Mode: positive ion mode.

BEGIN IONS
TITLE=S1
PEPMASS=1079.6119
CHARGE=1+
70.0656 999 C4H8N+
86.0967 681 C5H12N+
98.0602 220 C5H8NO+
126.0553 189 C6H8NO2+
126.0916 101 C7H12NO+
155.1180 99 C8H15N2O+
167.1182 116 C9H15N2O+
183.1135 50 C9H15N2O2+
183.1494 241 C10H19N2O+
195.1131 133 C10H15N2O2+
200.1396 635 C9H18N3O2+
211.1444 124 C11H19N2O2+
212.1039 64 C9H14N3O3+
215.1396 369 C10H19N2O3+
228.1349 121 C10H18N3O3+
230.1146 114
280.2031 56 C15H26N3O2+
294.1808 73 C15H24N3O3+
308.1970 226 C16H26N3O3+
325.1883 72
391.2349 71
409.2433 59
END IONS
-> Tentatively CCC(C)C(NC(=O)C(N)CC(N)=O)C(=O)N1CCCC1C(=O)N1CCCC1C(=O)NC(CC(C)C)C(=O)NC(C(=O)NC(CCC(N)=O)C(=O)NC(C(=O)N1CCCC1C(=O)NC(C(=O)O)C(C)C)C(C)O)C(C)O or a related isomer (C49H82N12O15, [M+H]+). Eluted at 345 s.
Possible structures for C49H82N12O15 [M+H]+ (probability): CCC(C)C(NC(=O)C(N)CC(N)=O)C(=O)N1CCCC1C(=O)N1CCCC1C(=O)NC(CC(C)C)C(=O)NC(C(=O)NC(CCC(N)=O)C(=O)NC(C(=O)N1CCCC1C(=O)NC(C(=O)O)C(C)C)C(C)O)C(C)O 0.25; something else 0.75

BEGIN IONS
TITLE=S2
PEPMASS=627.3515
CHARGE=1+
70.0655 999 C4H8N+
72.0811 63 C4H10N+
86.0966 90 C5H12N+
116.0707 33
120.0810 107 C8H10N+
127.0867 186 C6H11N2O+
155.0817 370 C7H11N2O2+
166.0865 19
169.1339 32
183.1494 113 C10H19N2O+
211.1441 21
217.1338 218 C13H17N2O+
229.1551 784 C11H21N2O3+
240.1714 25
245.1296 100 C14H17N2O2+
252.1361 45
268.1658 28
270.1449 28
286.1763 184 C13H24N3O4+
302.1720 24
337.2245 35
383.2296 389 C18H31N4O5+
END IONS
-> [M+H]+ of C32H46N6O7; probably Isoleucine, L-prolyl-phenylalanyl-prolylglycyl-prolyl-, CCC(C)C(NC(=O)C1CCCN1C(=O)CNC(=O)C1CCCN1C(=O)C(Cc1ccccc1)NC(=O)C1CCCN1)C(=O)O or a near isomer. Likely class: Polypeptides. Eluted at 353 s.
Possible structures for C32H46N6O7 [M+H]+ (probability): Isoleucine, L-prolyl-phenylalanyl-prolylglycyl-prolyl-, CCC(C)C(NC(=O)C1CCCN1C(=O)CNC(=O)C1CCCN1C(=O)C(Cc1ccccc1)NC(=O)C1CCCN1)C(=O)O 0.74; something else 0.26

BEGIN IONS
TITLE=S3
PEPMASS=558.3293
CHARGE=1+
70.0656 998 C4H8N+
72.0812 152 C4H10N+
86.0964 10
98.0602 92 C5H8NO+
120.0809 36
126.0551 101 C6H8NO2+
136.0759 97 C8H10NO+
155.0815 15
166.0867 30
167.1181 25
171.1494 87 C9H19N2O+
195.1130 60 C10H15N2O2+
199.1442 55 C10H19N2O2+
213.1235 19
217.1339 43 C13H17N2O+
235.1444 37
245.1293 15
263.1393 723 C14H19N2O3+
360.1923 999 C19H26N3O4+
END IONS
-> [M+H]+ of C29H43N5O6; probably CC(C)C(N)C(=O)NC(C(=O)N1CCCC1C(=O)N1CCCC1C(=O)NC(Cc1ccccc1)C(=O)O)C(C)C or a near isomer. Eluted at 344 s.
Possible structures for C29H43N5O6 [M+H]+ (probability): CC(C)C(N)C(=O)NC(C(=O)N1CCCC1C(=O)N1CCCC1C(=O)NC(Cc1ccccc1)C(=O)O)C(C)C 0.77; something else 0.23

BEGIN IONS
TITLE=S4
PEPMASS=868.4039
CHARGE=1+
70.0655 999 C4H8N+
86.0966 111 C5H12N+
98.0600 48 C5H8NO+
102.0552 83 C4H8NO2+
126.0557 52 C6H8NO2+
130.0500 52 C5H8NO3+
171.0767 50 C7H11N2O3+
195.1130 310 C10H15N2O2+
199.1082 91 C9H15N2O3+
216.0979 62 C8H14N3O4+
217.0819 52 C8H13N2O5+
227.1030 260 C10H15N2O4+
228.1348 43 C10H18N3O3+
278.1141 104
296.1248 196
296.1609 179
302.1719 146
324.1558 382
340.1884 43
393.1768 42
409.2455 47
437.2397 42
END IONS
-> Ion C37H58N9O15+, likely [M+H]+ of C37H57N9O15; structure open. Likely class: Polypeptides. Eluted at 314 s.

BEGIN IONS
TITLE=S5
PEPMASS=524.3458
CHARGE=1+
70.0655 714 C4H8N+
72.0812 165 C4H10N+
86.0966 135 C5H12N+
116.0707 300 C5H10NO2+
169.1338 999 C9H17N2O+
183.1502 16
185.1651 194 C10H21N2O+
197.1287 825 C10H17N2O2+
211.1445 25
213.1600 205 C11H21N2O2+
215.1395 32
229.1550 13
296.1970 21
310.2128 128 C16H28N3O3+
312.1922 272 C15H26N3O4+
381.2871 34
409.2807 50 C21H37N4O4+
END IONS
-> Tentatively CC(C)CC(NC(=O)C(N)C(C)C)C(=O)N1CCCC1C(=O)NC(C(=O)N1CCCC1C(=O)O)C(C)C or a related isomer (C26H45N5O6, [M+H]+). Likely class: Polypeptides. Eluted at 323 s.
Possible structures for C26H45N5O6 [M+H]+ (probability): CC(C)CC(NC(=O)C(N)C(C)C)C(=O)N1CCCC1C(=O)NC(C(=O)N1CCCC1C(=O)O)C(C)C 0.61; CCC(C)C(NC(=O)C(N)C(C)C)C(=O)N1CCCC1C(=O)NC(C(=O)N1CCCC1C(=O)O)C(C)C (in silico) 0.03; something else 0.36

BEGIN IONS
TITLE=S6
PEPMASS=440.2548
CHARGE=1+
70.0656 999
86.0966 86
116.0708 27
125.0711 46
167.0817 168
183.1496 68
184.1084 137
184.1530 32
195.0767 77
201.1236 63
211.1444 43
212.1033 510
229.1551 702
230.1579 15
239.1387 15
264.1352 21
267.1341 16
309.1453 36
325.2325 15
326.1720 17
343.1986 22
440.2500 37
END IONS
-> Candidate ion formulas, none certain: C25H34N3O4+ (88% of fragment height). If right, neutral C25H33N3O4, [M+H]+. Assuming C25H34N3O4+: peaks explained: 229.1551 C11H21N2O3+, 212.1033 C9H14N3O3+, 211.1444 C11H19N2O2+, 201.1236 C9H17N2O3+, 195.0767 C9H11N2O3+, 184.1084 C8H14N3O2+, 183.1496 C10H19N2O+, 167.0817 C8H11N2O2+, 125.0711 C6H9N2O+, 86.0966 C5H12N+, 70.0656 C4H8N+. Eluted at 338 s.

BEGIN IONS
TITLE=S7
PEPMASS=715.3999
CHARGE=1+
70.0291 38
70.0656 206 C4H8N+
84.0447 95 C4H6NO+
86.0967 999 C5H12N+
87.0556 65 C3H7N2O+
102.0551 53 C4H8NO2+
155.1180 60 C8H15N2O+
181.0613 36
183.1135 188 C9H15N2O2+
200.1395 187 C9H18N3O2+
211.1082 128 C10H15N2O3+
226.0826 162 C9H12N3O4+
228.1346 297 C10H18N3O3+
229.1550 37
244.0934 227
245.1857 38
296.1980 41 C15H26N3O3+
339.1680 41
357.1786 70
358.1363 55
409.1731 39
471.2222 35
END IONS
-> Ion C31H55N8O11+, likely [M+H]+ of C31H54N8O11; structure open. Eluted at 336 s.

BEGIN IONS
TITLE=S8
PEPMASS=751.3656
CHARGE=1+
70.0656 999 C4H8N+
72.0812 224 C4H10N+
86.0966 67 C5H12N+
98.0603 22
120.0808 77 C8H10N+
126.0554 21
136.0759 282 C8H10NO+
166.0866 133 C9H12NO2+
169.1339 255 C9H17N2O+
181.0973 40 C9H13N2O2+
197.1288 157 C10H17N2O2+
209.0925 39
226.1189 19
229.1196 17
233.1293 159 C13H17N2O2+
261.1246 112 C14H17N2O3+
263.1393 203 C14H19N2O3+
326.1722 74 C15H24N3O5+
343.1988 52 C15H27N4O5+
360.1920 17
398.2576 19
489.2364 27
END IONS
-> Tentatively CC(C)C(NC(=O)C1CCCN1C(=O)C(N)Cc1ccc(O)cc1)C(=O)NC(CCC(=O)O)C(=O)N1CCCC1C(=O)NC(Cc1ccccc1)C(=O)O or a related isomer (C38H50N6O10, [M+H]+). Likely class: Carboxylic acids and derivatives. Eluted at 356 s.
Possible structures for C38H50N6O10 [M+H]+ (probability): CC(C)C(NC(=O)C1CCCN1C(=O)C(N)Cc1ccc(O)cc1)C(=O)NC(CCC(=O)O)C(=O)N1CCCC1C(=O)NC(Cc1ccccc1)C(=O)O 0.63; something else 0.37

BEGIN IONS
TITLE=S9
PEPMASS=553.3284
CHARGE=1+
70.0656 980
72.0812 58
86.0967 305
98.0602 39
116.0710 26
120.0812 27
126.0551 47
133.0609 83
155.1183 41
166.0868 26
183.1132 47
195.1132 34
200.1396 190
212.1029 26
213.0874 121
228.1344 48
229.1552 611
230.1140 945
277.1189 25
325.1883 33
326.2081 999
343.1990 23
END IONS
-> Low-mass fragments fit 86.0967 C5H12N+, 72.0812 C4H10N+, 70.0656 C4H8N+. Eluted at 336 s.

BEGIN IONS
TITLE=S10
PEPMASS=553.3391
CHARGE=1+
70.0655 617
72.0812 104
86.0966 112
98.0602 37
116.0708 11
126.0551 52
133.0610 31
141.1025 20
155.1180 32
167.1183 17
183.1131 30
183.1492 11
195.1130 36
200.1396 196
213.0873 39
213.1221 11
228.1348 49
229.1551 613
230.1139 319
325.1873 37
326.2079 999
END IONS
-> Low-mass fragments fit 126.0551 C6H8NO2+, 86.0966 C5H12N+, 72.0812 C4H10N+, 70.0655 C4H8N+. Candidate ion formulas, none certain: C31H45N4O5+ (98% of fragment height). Eluted at 327 s.

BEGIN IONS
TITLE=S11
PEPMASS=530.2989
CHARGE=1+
70.0656 999 C4H8N+
72.0812 13
86.0966 68 C5H12N+
98.0604 22
116.0708 17
120.0809 221 C8H10N+
127.0868 253 C6H11N2O+
155.0817 301 C7H11N2O2+
165.0664 18
183.1494 47 C10H19N2O+
217.1340 173 C13H17N2O+
229.1551 510 C11H21N2O3+
245.1288 80 C14H17N2O2+
252.1350 14
269.1503 16
270.1452 17
286.1766 162 C13H24N3O4+
302.1506 27
337.2255 14
383.2297 90 C18H31N4O5+
393.2156 21
530.2985 72 C27H40N5O6+ (precursor)
END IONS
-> Tentatively CCC(C)C(NC(=O)C1CCCN1C(=O)CNC(=O)C1CCCN1C(=O)C(N)Cc1ccccc1)C(=O)O or a related isomer (C27H39N5O6, [M+H]+). Likely class: Polypeptides. Eluted at 340 s.
Possible structures for C27H39N5O6 [M+H]+ (probability): CCC(C)C(NC(=O)C1CCCN1C(=O)CNC(=O)C1CCCN1C(=O)C(N)Cc1ccccc1)C(=O)O 0.40; CC(C)CC(NC(=O)C1CCCN1C(=O)CNC(=O)C1CCCN1C(=O)C(N)Cc1ccccc1)C(=O)O (in silico) 0.04; something else 0.56

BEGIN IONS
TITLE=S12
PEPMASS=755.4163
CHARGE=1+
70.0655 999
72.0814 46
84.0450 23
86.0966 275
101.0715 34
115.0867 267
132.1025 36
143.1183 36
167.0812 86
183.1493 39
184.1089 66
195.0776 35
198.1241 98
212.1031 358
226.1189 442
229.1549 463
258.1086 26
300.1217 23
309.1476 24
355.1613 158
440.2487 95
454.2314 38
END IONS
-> Low-mass fragments fit 115.0867 C5H11N2O+, 86.0966 C5H12N+, 70.0655 C4H8N+. Eluted at 331 s.

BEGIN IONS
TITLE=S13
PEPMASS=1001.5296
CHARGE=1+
70.0656 747 C4H8N+
72.0812 447 C4H10N+
84.0450 60 C4H6NO+
86.0966 166 C5H12N+
101.0715 97 C4H9N2O+
127.0872 115 C6H11N2O+
136.0759 999 C8H10NO+
155.0824 104 C7H11N2O2+
169.1339 876 C9H17N2O+
181.0620 42
181.0974 384 C9H13N2O2+
197.1288 526 C10H17N2O2+
209.0933 78 C10H13N2O3+
215.1399 394 C10H19N2O3+
227.1032 46 C10H15N2O4+
258.1103 97 C11H12N7O+
272.1624 80 C13H18N7+
275.1035 90
280.1670 53
292.1293 273 C14H18N3O4+
310.2142 91
421.1728 59
END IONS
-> [M+H]+ of C47H72N10O14; probably CC(C)CC(NC(=O)C(NC(=O)C1CCCN1C(=O)C(CCC(=O)O)NC(=O)C(CCC(N)=O)NC(=O)C(N)Cc1ccc(O)cc1)C(C)C)C(=O)NCC(=O)N1CCCC1C(=O)NC(C(=O)O)C(C)C or a near isomer. Likely class: Carboxylic acids and derivatives. Eluted at 351 s.
Possible structures for C47H72N10O14 [M+H]+ (probability): CC(C)CC(NC(=O)C(NC(=O)C1CCCN1C(=O)C(CCC(=O)O)NC(=O)C(CCC(N)=O)NC(=O)C(N)Cc1ccc(O)cc1)C(C)C)C(=O)NCC(=O)N1CCCC1C(=O)NC(C(=O)O)C(C)C 0.74; something else 0.26

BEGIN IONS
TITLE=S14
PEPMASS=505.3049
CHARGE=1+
70.0656 670 C4H8N+
86.0966 114 C5H12N+
116.0707 11
136.0759 151 C8H10NO+
183.1496 62 C10H19N2O+
211.1445 16
229.1551 999 C11H21N2O3+
249.1603 81 C14H21N2O2+
263.1396 26
277.1554 13
END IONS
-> Tentatively CCC(C)C(NC(=O)C1CCCN1C(=O)C(NC(=O)C(N)Cc1ccc(O)cc1)C(C)CC)C(=O)O or a related isomer (C26H40N4O6, [M+H]+). Eluted at 330 s.

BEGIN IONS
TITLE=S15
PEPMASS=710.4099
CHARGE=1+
55.0548 35
70.0655 600 C4H8N+
72.0812 999 C4H10N+
86.0967 449 C5H12N+
127.0867 144 C6H11N2O+
155.0817 167 C7H11N2O2+
169.1337 167 C9H17N2O+
181.0975 98 C9H13N2O2+
185.1655 50 C10H21N2O+
197.1287 96 C10H17N2O2+
199.1081 87 C9H15N2O3+
209.0924 135 C10H13N2O3+
215.1395 593 C10H19N2O3+
227.1025 40
272.1607 165 C12H22N3O4+
280.1663 120 C14H22N3O3+
308.1600 38
326.1718 37
385.2451 43
393.2495 53
421.2466 36
478.2668 28
END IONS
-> [M+H]+ of C33H55N7O10; probably CC(C)CC(NC(=O)C(NC(=O)C1CCCN1C(=O)C(N)CCC(=O)O)C(C)C)C(=O)NCC(=O)N1CCCC1C(=O)NC(C(=O)O)C(C)C or a near isomer. Eluted at 333 s.
Possible structures for C33H55N7O10 [M+H]+ (probability): CC(C)CC(NC(=O)C(NC(=O)C1CCCN1C(=O)C(N)CCC(=O)O)C(C)C)C(=O)NCC(=O)N1CCCC1C(=O)NC(C(=O)O)C(C)C 0.74; something else 0.26

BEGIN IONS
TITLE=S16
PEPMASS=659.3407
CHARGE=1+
70.0656 964 C4H8N+
72.0812 49 C4H10N+
115.0867 21
120.0809 46 C8H10N+
141.1023 21
143.1180 36
148.0606 26
169.0973 26
171.1130 43 C8H15N2O2+
217.1339 297 C13H17N2O+
227.1029 14
245.1128 999 C10H17N2O5+
268.1658 57 C13H22N3O3+
273.1600 16
387.2397 23
392.1819 14
415.2348 17
489.2353 35
END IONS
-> [M+H]+ of C32H46N6O9; probably CC(NC(=O)C(N)C(C)C)C(=O)N1CCCC1C(=O)NC(Cc1ccccc1)C(=O)N1CCCC1C(=O)NC(CCC(=O)O)C(=O)O or a near isomer. Likely class: Carboxylic acids and derivatives. Eluted at 314 s.
Possible structures for C32H46N6O9 [M+H]+ (probability): CC(NC(=O)C(N)C(C)C)C(=O)N1CCCC1C(=O)NC(Cc1ccccc1)C(=O)N1CCCC1C(=O)NC(CCC(=O)O)C(=O)O 0.74; something else 0.26

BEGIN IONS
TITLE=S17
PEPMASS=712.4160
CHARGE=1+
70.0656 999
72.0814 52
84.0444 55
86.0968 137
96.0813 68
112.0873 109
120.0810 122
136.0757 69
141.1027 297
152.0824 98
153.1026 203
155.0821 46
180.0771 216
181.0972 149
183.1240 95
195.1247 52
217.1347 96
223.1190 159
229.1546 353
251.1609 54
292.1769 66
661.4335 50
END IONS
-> Best ion formula, uncertain: C33H56N7O10+. What was isolated is the M+2 isotope of that ion. Eluted at 342 s.

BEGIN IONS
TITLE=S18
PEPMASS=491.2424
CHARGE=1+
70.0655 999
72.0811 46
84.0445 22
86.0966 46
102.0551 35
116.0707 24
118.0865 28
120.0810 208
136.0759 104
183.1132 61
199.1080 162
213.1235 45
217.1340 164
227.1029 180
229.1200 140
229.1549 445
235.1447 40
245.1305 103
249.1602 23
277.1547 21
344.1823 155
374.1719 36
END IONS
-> Low-mass fragments fit 136.0759 C8H10NO+, 120.0810 C8H10N+, 70.0655 C4H8N+. Eluted at 313 s.

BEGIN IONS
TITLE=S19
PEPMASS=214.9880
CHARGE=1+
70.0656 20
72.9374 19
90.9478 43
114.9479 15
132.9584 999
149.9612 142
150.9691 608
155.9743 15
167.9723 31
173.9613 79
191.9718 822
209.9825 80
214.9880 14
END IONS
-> Reads as inorganic or metal-containing ion. Eluted at 331 s.

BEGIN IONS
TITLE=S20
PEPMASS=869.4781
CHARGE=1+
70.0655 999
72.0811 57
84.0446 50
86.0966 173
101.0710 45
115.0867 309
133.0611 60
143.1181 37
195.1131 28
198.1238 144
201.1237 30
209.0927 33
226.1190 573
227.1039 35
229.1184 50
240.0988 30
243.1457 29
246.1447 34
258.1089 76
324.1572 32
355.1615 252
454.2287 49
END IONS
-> Low-mass fragments fit 115.0867 C5H11N2O+, 86.0966 C5H12N+, 72.0811 C4H10N+, 70.0655 C4H8N+. Eluted at 321 s.

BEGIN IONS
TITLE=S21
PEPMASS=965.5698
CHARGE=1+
50.9510 18
70.0656 999 C4H8N+
71.9222 19
86.0967 366 C5H12N+
91.8856 33
98.0602 152 C5H8NO+
99.8651 23
101.0713 19
111.8486 21
126.0553 102 C6H8NO2+
126.0913 37
183.1496 307 C10H19N2O+
195.1129 48 C10H15N2O2+
211.1445 152 C11H19N2O2+
215.1400 140 C10H19N2O3+
230.1155 26
294.1834 28
308.1971 87 C16H26N3O3+
355.2378 23
391.2354 27
941.7957 26
952.8710 33
END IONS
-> Best ion formula, uncertain: C45H77N10O13+. Eluted at 341 s.
Possible structures for C45H76N10O13 [M+H]+ (probability): CCC(C)C(N)C(=O)N1CCCC1C(=O)N1CCCC1C(=O)NC(CC(C)C)C(=O)NC(C(=O)NC(CCC(N)=O)C(=O)NC(C(=O)N1CCCC1C(=O)NC(C(=O)O)C(C)C)C(C)O)C(C)O 0.12; something else 0.88

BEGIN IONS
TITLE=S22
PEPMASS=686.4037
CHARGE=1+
70.0656 999 C4H8N+
72.0812 101 C4H10N+
84.0445 35
86.0967 280 C5H12N+
87.1002 39
110.0713 46 C5H8N3+
112.0869 183 C5H10N3+
115.0863 45 C5H11N2O+
116.0706 39
120.0813 63 C8H10N+
127.0871 101 C6H11N2O+
140.0830 32
155.0819 147 C7H11N2O2+
157.1084 92 C6H13N4O+
169.1087 342 C7H13N4O+
197.1036 127 C8H13N4O2+
229.1551 196 C11H21N2O3+
230.1139 61 C9H16N3O4+
243.1346 73
244.1358 36
447.7937 42
564.5244 53
END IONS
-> Ion C33H52N9O7+, likely [M+H]+ of C33H51N9O7; structure open. Eluted at 322 s.
Possible structures for C33H51N9O7 [M+H]+ (probability): CCC(C)C(NC(=O)C1CCCN1C(=O)C(Cc1ccccc1)NC(=O)C1CCCN1C(=O)CNC(=O)C(N)CCCNC(=N)N)C(=O)O 0.47; CC(C)CC(NC(=O)C1CCCN1C(=O)C(Cc1ccccc1)NC(=O)C1CCCN1C(=O)CNC(=O)C(N)CCCNC(=N)N)C(=O)O (in silico) 0.03; something else 0.50

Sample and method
Organism: Bacteroides thetaiotaomicron
MS platform: Q Exactive
Study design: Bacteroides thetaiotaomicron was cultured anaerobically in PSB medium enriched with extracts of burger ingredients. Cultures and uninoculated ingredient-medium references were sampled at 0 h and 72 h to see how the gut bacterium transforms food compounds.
Medium: PSB
Extract: C18 SPE, methanol-water (1:1)
Strain: VPI-5482
Time: 0 h
Treatment: Cheese extract
Method: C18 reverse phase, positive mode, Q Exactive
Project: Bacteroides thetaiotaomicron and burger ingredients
